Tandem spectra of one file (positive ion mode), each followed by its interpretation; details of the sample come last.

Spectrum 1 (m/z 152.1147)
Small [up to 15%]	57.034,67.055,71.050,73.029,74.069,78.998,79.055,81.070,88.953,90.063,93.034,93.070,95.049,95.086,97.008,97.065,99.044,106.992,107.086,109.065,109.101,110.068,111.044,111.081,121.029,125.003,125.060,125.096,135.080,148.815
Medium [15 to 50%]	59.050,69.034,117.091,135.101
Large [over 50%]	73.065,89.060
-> Best ion formula, uncertain: C10H15O+. The selected precursor is its M+1 isotope peak. Confidence 0.84. Eluted at 4.9 min.

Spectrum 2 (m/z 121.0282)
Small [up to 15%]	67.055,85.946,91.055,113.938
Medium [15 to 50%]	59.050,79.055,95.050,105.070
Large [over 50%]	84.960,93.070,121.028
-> Best ion formula, uncertain: C7H5O2+. A better scan would help confirm this. Some main peaks are unassigned, so the spectrum may be mixed. Eluted at 4.9 min.

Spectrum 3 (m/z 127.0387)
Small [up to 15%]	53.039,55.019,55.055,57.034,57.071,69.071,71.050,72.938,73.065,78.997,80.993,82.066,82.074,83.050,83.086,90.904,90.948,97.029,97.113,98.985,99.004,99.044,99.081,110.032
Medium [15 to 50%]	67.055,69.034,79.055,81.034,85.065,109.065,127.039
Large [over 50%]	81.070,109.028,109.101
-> Composition C6H7O3+; not identified further. Eluted at 4.9 min.

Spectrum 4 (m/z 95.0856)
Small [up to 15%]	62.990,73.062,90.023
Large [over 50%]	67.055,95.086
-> Best ion formula, uncertain: C7H11+. A better scan would help confirm this. Confidence 0.85. Eluted at 5.2 min.
Peaks: 67.055 C5H7+; 95.086 C7H11+ precursor

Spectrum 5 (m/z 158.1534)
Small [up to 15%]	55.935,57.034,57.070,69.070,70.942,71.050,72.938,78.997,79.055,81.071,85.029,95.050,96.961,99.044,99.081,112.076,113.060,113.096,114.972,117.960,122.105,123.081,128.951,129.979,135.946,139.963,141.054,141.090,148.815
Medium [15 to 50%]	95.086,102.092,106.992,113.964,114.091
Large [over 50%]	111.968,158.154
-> Best ion formula, uncertain: C9H20NO+. Eluted at 5.4 min.

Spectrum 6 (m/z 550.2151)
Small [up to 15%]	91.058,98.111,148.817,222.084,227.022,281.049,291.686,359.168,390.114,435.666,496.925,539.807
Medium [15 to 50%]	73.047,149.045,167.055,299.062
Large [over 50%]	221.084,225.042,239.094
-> Reads as siloxane background ion. Confidence 0.95. Eluted at 4.9 min.

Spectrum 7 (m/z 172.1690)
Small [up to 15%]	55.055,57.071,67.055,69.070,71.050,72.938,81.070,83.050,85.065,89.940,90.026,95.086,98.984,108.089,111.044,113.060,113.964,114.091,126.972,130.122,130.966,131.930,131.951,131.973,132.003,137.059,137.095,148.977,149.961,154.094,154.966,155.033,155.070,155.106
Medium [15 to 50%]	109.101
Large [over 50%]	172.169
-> Likely formula C10H21NO ([M+H]+, ion C10H22NO+). Confidence 0.73. Eluted at 5.3 min.
Peaks: 55.055 C4H7+; 57.071 C4H9+; 67.055 C5H7+; 69.070 C5H9+; 71.050 C4H7O+; 81.070 C6H9+; 83.050 C5H7O+; 85.065 C5H9O+; 95.086 C7H11+; 109.101 C8H13+; 114.091 C6H12NO+; 130.122 C7H16NO+; 172.169 C10H22NO+ precursor

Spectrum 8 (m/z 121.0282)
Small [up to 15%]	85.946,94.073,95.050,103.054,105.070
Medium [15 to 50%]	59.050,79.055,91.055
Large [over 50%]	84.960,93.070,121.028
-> Best ion formula, uncertain: C7H5O2+. A better scan would help confirm this. Some main peaks are unassigned, so the spectrum may be mixed. Eluted at 5.4 min.

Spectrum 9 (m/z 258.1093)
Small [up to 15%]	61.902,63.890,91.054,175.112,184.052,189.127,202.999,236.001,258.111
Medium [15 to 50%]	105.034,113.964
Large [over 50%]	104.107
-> Best ion formula, uncertain: C8H21NO6P+. Confidence 0.87. Eluted at 5.2 min.
Peaks: 91.054 C7H7+; 104.107 C5H14NO+; 105.034 C7H5O+; 258.111 C8H21NO6P+ precursor

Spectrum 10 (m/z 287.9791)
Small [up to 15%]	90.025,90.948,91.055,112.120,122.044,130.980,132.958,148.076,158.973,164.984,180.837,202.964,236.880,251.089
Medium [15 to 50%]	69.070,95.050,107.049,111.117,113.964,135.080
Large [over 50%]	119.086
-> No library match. No formula scored well. Small ions: 69.070 C5H9+. Eluted at 5.3 min.

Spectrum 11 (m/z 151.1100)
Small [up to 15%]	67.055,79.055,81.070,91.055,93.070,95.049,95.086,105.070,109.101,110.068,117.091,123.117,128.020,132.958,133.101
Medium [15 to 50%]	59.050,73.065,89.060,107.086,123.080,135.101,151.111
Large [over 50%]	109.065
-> Likely formula C10H14O ([M+H]+, ion C10H15O+). Confidence 0.79. Eluted at 5.9 min.
Peaks: 59.050 C3H7O+; 67.055 C5H7+; 73.065 C4H9O+; 81.070 C6H9+; 93.070 C7H9+; 95.049 C6H7O+; 95.086 C7H11+; 105.070 C8H9+; 107.086 C8H11+; 109.065 C7H9O+; 109.101 C8H13+; 123.080 C8H11O+; 133.101 C10H13+; 151.111 C10H15O+ precursor
Chance of each structure for C10H14O [M+H]+: 2-Methyl-5-(prop-1-en-2-yl)cyclohex-3-enone, C=C(C)C1C=CC(C)C(=O)C1 (43%); 1s-(-)-Verbenone, CC1=CC(=O)C2CC1C2(C)C (9%); Carvone, C=C(C)C1CC=C(C)C(=O)C1 (4%); other (44%)

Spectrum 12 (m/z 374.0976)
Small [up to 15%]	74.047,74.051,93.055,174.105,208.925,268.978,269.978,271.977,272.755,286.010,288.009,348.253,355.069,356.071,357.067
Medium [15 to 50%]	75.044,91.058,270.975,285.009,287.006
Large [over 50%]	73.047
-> Reads as metal adduct ion. Confidence 0.53. Eluted at 6.2 min.

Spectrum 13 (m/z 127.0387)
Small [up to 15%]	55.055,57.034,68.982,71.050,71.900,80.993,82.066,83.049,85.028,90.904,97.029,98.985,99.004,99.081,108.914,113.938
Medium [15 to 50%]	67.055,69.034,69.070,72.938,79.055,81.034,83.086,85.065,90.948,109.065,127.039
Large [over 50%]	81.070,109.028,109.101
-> Composition C6H7O3+; not identified further. Some main peaks are unassigned, so the spectrum may be mixed. Eluted at 5.8 min.

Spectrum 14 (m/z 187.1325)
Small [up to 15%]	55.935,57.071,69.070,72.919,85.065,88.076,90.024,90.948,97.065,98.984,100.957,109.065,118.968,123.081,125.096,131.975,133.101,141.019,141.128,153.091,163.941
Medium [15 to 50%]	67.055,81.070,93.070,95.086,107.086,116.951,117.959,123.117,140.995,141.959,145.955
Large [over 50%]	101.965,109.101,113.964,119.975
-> Likely formula C10H18O3 ([M+H]+, ion C10H19O3+). Some main peaks are unassigned, so the spectrum may be mixed. Eluted at 5.1 min.

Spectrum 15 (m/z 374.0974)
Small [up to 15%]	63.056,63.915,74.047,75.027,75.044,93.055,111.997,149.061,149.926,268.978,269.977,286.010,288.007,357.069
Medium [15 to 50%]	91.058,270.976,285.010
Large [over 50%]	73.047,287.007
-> Reads as metal adduct ion. Confidence 0.53. Eluted at 5.8 min.

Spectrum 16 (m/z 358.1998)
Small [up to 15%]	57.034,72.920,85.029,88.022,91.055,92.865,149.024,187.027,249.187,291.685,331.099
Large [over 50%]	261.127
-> Best ion formula, uncertain: C21H28NO4+. Confidence 0.66. Eluted at 5.1 min.
Peaks: 57.034 C3H5O+; 85.029 C4H5O2+; 91.055 C7H7+; 149.024 C8H5O3+; 261.127 C19H17O+

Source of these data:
Listed for the study as a whole: Bacteria, Fungi
Mass spectrometer: Q Exactive Plus
Study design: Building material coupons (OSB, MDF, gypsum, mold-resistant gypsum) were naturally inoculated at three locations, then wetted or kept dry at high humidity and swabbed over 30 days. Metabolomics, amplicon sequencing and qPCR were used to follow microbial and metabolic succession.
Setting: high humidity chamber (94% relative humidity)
Material: building material coupon swab
Title: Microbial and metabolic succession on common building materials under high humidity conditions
